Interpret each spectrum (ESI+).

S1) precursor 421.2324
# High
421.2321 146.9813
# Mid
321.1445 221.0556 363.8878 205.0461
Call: [M+Na]+ of C18H39O7P; best candidate, uncertain: Tri(butoxyethyl)phosphate, CCCCOCCOP(=O)(OCCOCCCC)OCCOCCCC. Likely class: Organic phosphoric acids and derivatives. Retention 6.5 min.
Ranked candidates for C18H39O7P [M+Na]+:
Tri(butoxyethyl)phosphate, CCCCOCCOP(=O)(OCCOCCCC)OCCOCCCC: 72%
something else: 28%
Assigned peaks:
146.9813 = C2H5NaO4P+
221.0556 = C6H15NaO5P+
321.1445 = C12H27NaO6P+
421.2321 = C18H39NaO7P+ precursor

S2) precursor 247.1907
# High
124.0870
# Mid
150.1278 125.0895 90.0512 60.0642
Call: By mass alone: 150.1278 C10H16N+, 124.0870 C6H10N3+. Retention 6.5 min.

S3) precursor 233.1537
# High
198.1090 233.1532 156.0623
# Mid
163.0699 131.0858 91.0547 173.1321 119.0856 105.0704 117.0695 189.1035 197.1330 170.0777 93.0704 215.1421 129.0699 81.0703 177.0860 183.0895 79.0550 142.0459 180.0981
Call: Ion formula C15H21O2+; adduct and structure open. Much of the strong signal is not assigned to this ion. Retention 6.6 min.

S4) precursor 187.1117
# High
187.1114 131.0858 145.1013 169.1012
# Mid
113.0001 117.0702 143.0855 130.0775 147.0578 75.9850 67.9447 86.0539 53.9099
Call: Ion formula C13H15O+; adduct and structure open. A better scan would help confirm this. Retention 6.6 min.
Assigned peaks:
117.0702 = C9H9+ (C4H6O lost)
130.0775 = C10H10+•
131.0858 = C10H11+ (C3H4O lost)
143.0855 = C11H11+ (C2H4O lost)
145.1013 = C11H13+ (C2H2O lost)
169.1012 = C13H13+ (H2O lost)
187.1114 = C13H15O+ precursor

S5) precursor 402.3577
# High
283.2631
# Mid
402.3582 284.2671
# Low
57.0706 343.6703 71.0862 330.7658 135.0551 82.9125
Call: Best ion formula, uncertain: C23H48NO4+. Retention 6.6 min.
Ranked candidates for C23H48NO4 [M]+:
2-hexadecanoyloxyethyl-bis(2-hydroxyethyl)-methylazanium, CCCCCCCCCCCCCCCC(=O)OCC[N+](C)(CCO)CCO: 30%
something else: 70%
Assigned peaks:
283.2631 = C18H35O2+
402.3582 = C23H48NO4+ precursor

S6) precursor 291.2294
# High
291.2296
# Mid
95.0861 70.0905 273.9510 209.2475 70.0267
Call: Ion formula C17H32NaO2+; adduct and structure open. Another ion of the same compound would help confirm this. Retention 6.6 min.

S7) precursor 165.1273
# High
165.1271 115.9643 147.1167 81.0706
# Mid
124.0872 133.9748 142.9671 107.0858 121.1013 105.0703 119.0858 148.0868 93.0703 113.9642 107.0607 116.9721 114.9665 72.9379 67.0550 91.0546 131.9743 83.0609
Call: Best ion formula, uncertain: C11H17O+. Retention 6.7 min.

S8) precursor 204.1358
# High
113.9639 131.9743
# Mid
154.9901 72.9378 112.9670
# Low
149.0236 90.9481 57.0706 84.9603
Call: Ion formula C11H19NNaO+; adduct and structure open. Another ion of the same compound would help confirm this. Much of the strong signal is not assigned to this ion. Retention 6.7 min.

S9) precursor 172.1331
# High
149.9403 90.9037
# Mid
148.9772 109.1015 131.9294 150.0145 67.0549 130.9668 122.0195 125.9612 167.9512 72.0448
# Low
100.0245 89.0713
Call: Best ion formula, uncertain: C9H18NO2+. Much of the strong signal is not assigned to this ion. Retention 6.8 min.

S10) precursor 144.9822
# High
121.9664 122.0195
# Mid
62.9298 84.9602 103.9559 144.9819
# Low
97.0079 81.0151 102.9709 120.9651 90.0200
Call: Reads as inorganic or metal-containing ion. Retention 6.8 min.

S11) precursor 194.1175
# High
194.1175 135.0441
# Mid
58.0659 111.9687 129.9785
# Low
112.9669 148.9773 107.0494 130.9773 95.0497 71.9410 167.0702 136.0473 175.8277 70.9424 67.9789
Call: [M]+ of C11H16NO2; best candidate, uncertain: (4-carboxyphenyl)methyl-trimethylazanium, C[N+](C)(C)Cc1ccc(C(=O)O)cc1. Retention 6.8 min.
Ranked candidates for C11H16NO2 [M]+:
(4-carboxyphenyl)methyl-trimethylazanium, C[N+](C)(C)Cc1ccc(C(=O)O)cc1: 52%
something else: 48%
Assigned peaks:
58.0659 = C3H8N+
95.0497 = C6H7O+ (C5H9NO lost)
107.0494 = C7H7O+ (C4H9NO lost)
135.0441 = C8H7O2+ (C3H9N lost)
194.1175 = C11H16NO2+ precursor

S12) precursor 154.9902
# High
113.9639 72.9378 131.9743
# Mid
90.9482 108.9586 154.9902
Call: Reads as inorganic or metal-containing ion. Retention 6.8 min.

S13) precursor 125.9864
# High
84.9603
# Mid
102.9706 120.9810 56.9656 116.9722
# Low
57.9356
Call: Reads as inorganic or metal-containing ion. Retention 6.8 min.

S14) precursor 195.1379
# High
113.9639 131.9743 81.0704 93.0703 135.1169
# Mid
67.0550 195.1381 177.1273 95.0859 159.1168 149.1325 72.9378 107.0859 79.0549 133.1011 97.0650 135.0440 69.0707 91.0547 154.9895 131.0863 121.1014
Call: Ion C12H19O2+, likely [M+H]+ of C12H18O2; structure open. Retention 6.9 min.
Assigned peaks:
67.0550 = C5H7+
69.0707 = C5H9+
79.0549 = C6H7+
81.0704 = C6H9+
91.0547 = C7H7+
93.0703 = C7H9+
95.0859 = C7H11+
97.0650 = C6H9O+ (C6H10O lost)
107.0859 = C8H11+ (C4H8O2 lost)
121.1014 = C9H13+ (C3H6O2 lost)
131.0863 = C10H11+ (C2H8O2 lost)
133.1011 = C10H13+ (C2H6O2 lost)
135.1169 = C10H15+ (C2H4O2 lost)
149.1325 = C11H17+ (CH2O2 lost)
159.1168 = C12H15+ (2 H2O lost)
177.1273 = C12H17O+ (H2O lost)
195.1381 = C12H19O2+ precursor

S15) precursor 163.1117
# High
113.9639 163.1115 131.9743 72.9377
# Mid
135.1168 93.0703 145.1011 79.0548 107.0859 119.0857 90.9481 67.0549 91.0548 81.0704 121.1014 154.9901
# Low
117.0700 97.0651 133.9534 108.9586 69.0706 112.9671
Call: Best ion formula, uncertain: C11H15O+. Much of the strong signal is not assigned to this ion. Retention 6.9 min.

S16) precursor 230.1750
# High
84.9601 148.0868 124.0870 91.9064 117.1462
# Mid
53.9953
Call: Best ion formula, uncertain: C12H24NO3+. Retention 6.9 min.

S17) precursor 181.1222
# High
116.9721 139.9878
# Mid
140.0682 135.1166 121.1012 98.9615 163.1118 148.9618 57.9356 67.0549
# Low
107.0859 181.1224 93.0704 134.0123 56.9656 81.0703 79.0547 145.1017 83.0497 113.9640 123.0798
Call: Ion formula C11H17O2+; adduct and structure open. Much of the strong signal is not assigned to this ion. Retention 6.9 min.

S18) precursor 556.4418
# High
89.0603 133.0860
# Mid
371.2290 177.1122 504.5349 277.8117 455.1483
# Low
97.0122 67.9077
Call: [M+NH4]+ of C28H58O9; probably Octaethylene glycol monododecyl ether, CCCCCCCCCCCCOCCOCCOCCOCCOCCOCCOCCOCCO or a near isomer. Retention 7.0 min.
Ranked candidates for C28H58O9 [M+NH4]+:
Octaethylene glycol monododecyl ether, CCCCCCCCCCCCOCCOCCOCCOCCOCCOCCOCCOCCO: 74%
something else: 26%
Assigned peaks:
89.0603 = C4H9O2+
133.0860 = C6H13O3+
177.1122 = C8H17O4+
371.2290 = C16H35O9+

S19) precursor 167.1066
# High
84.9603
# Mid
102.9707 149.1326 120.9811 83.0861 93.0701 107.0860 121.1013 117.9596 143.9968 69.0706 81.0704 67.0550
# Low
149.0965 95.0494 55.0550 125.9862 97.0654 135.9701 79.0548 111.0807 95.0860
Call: Ion formula C10H15O2+; adduct and structure open. Much of the strong signal is not assigned to this ion. Retention 7.0 min.

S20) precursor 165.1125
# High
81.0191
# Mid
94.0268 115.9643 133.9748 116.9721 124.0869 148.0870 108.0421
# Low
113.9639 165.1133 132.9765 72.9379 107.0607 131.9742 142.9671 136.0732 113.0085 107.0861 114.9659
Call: Ion C8H13N4+, likely [M+H]+ of C8H12N4; structure open. Retention 7.0 min.
Assigned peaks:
124.0869 = C6H10N3+ (C2H3N lost)
148.0870 = C8H10N3+ (NH3 lost)
165.1133 = C8H13N4+ precursor

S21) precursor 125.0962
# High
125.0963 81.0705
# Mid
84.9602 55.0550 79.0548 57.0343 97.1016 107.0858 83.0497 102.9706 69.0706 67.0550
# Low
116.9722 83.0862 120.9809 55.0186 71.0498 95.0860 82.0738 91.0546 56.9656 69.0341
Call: Ion C8H13O+, likely [M+H]+ of C8H12O; structure open. Retention 7.0 min.
Assigned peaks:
55.0186 = C3H3O+ (C5H10 lost)
55.0550 = C4H7+ (C4H6O lost)
57.0343 = C3H5O+ (C5H8 lost)
67.0550 = C5H7+ (C3H6O lost)
69.0341 = C4H5O+ (C4H8 lost)
69.0706 = C5H9+ (C3H4O lost)
71.0498 = C4H7O+ (C4H6 lost)
79.0548 = C6H7+ (C2H6O lost)
81.0705 = C6H9+ (C2H4O lost)
83.0497 = C5H7O+ (C3H6 lost)
83.0862 = C6H11+ (C2H2O lost)
91.0546 = C7H7+ (CH6O lost)
95.0860 = C7H11+ (CH2O lost)
97.1016 = C7H13+ (CO lost)
107.0858 = C8H11+ (H2O lost)
125.0963 = C8H13O+ precursor

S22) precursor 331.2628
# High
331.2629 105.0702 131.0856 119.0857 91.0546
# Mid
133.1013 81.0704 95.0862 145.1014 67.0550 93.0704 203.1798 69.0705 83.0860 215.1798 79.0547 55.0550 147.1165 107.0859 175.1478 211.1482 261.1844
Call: Ion C22H35O2+, likely [M+H]+ of C22H34O2; structure open. Retention 7.0 min.
Assigned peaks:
55.0550 = C4H7+
67.0550 = C5H7+
69.0705 = C5H9+
79.0547 = C6H7+
81.0704 = C6H9+
83.0860 = C6H11+
91.0546 = C7H7+
93.0704 = C7H9+
95.0862 = C7H11+
105.0702 = C8H9+
107.0859 = C8H11+
119.0857 = C9H11+
131.0856 = C10H11+
133.1013 = C10H13+
145.1014 = C11H13+
147.1165 = C11H15+
175.1478 = C13H19+
203.1798 = C15H23+
215.1798 = C16H23+
331.2629 = C22H35O2+ precursor

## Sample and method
Sample origin: Rattus norvegicus
Instrument: Q Exactive
This injection: material: blood plasma; sleep: sleep deprivation; time: time point 4; method: C18 reverse phase, positive mode, Q Exactive; extract: methanol-water methanol-water (4:1); strain: Sprague Dawley; latitude and longitude as deposited: 42.06 N, 87.67 W; treatment: control diet
Project: ONR Primary - Stool and Plasma
